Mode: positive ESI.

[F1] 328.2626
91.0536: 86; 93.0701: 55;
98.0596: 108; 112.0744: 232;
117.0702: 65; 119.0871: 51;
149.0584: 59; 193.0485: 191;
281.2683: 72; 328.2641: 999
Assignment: Ion formula probably C22H34NO+. Observed at 497 s.

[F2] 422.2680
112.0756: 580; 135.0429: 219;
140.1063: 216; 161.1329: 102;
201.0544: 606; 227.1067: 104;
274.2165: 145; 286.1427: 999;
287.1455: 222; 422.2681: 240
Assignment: Ion formula probably C27H36NO3+. Estimated probability 0.59. Observed at 500 s.
Annotated peaks: 422.2681 precursor | 286.1427 C17H20NO3+ | 274.2165 C18H28NO+ | 227.1067 C15H15O2+ | 201.0544 C12H9O3+ | 140.1063 C8H14NO+ | 112.0756 C6H10NO+

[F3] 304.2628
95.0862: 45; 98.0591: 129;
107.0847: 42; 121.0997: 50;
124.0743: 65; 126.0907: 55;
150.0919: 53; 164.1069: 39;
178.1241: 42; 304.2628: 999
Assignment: A weak lead: FA 16:3 amide of pyrrolidine, C20H33NO, [M+H]+. Estimated probability 0.53. Observed at 506 s.
Annotated peaks: 304.2628 precursor | 164.1069 C10H14NO+ | 126.0907 C7H12NO+ | 124.0743 C7H10NO+ | 121.0997 C9H13+ | 107.0847 C8H11+ | 98.0591 C5H8NO+

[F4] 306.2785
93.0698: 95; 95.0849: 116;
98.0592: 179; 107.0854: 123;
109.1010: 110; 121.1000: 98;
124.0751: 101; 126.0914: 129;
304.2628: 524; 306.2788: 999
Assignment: Composition C20H36NO+; not identified further. Estimated probability 1.00. Observed at 508 s.
Annotated peaks: 306.2788 precursor | 126.0914 C7H12NO+ | 124.0751 C7H10NO+ | 121.1000 C9H13+ | 109.1010 C8H13+ | 107.0854 C8H11+ | 98.0592 C5H8NO+ | 95.0849 C7H11+ | 93.0698 C7H9+

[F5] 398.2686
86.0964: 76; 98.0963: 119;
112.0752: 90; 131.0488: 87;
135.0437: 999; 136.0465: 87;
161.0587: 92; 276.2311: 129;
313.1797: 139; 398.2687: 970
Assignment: Tentatively O=C(C=CCCCCCCCCC=Cc1ccc2c(c1)OCO2)N1CCCCC1 or a related isomer (C25H35NO3, [M+H]+). Likely class: Benzodioxoles. Estimated probability 0.56. Observed at 509 s.
Annotated peaks: 398.2687 precursor | 313.1797 C20H25O3+ (C5H11N lost) | 276.2311 C18H30NO+ | 161.0587 C10H9O2+ | 131.0488 C9H7O+ | 112.0752 C6H10NO+ | 98.0963 C6H12N+ | 86.0964 C5H12N+
Chance of each structure for C25H35NO3 [M+H]+: O=C(C=CCCCCCCCCC=Cc1ccc2c(c1)OCO2)N1CCCCC1 (56%) | something else (44%)

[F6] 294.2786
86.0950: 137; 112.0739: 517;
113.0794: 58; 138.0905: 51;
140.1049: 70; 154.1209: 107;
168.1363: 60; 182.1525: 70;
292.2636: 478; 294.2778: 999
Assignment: No annotation. Observed at 516 s.

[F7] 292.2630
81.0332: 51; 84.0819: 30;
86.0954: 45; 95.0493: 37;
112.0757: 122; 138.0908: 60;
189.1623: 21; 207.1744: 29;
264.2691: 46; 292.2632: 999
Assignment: Probably FA 14:2 amide of piperidine, C19H33NO, as [M+H]+. Estimated probability 0.70. Observed at 517 s.
Annotated peaks: 292.2632 precursor | 207.1744 C14H23O+ (C5H11N lost) | 189.1623 C14H21+ | 138.0908 C8H12NO+ | 112.0757 C6H10NO+ | 95.0493 C6H7O+ | 86.0954 C5H12N+ | 81.0332 C5H5O+

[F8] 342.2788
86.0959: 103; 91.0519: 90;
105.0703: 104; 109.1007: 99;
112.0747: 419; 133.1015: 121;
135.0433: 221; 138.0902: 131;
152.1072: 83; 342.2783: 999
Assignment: Small ions: 152.1072 C9H14NO+, 109.1007 C8H13+, 86.0959 C5H12N+. Commonly read as 86.0959 (leucine or isoleucine immonium), though other structures fit. Observed at 518 s.

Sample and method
Source given for the study: food metagenome
MS platform: maXis
Preparation in this study: Standard ethanol extraction; C18 reversed-phase UHPLC on a Bruker maXis Impact, positive-mode LC-MS/MS.
Sample: method: C18 RP-UHPLC, positive mode, maXis Impact; extract: ethanol
Project: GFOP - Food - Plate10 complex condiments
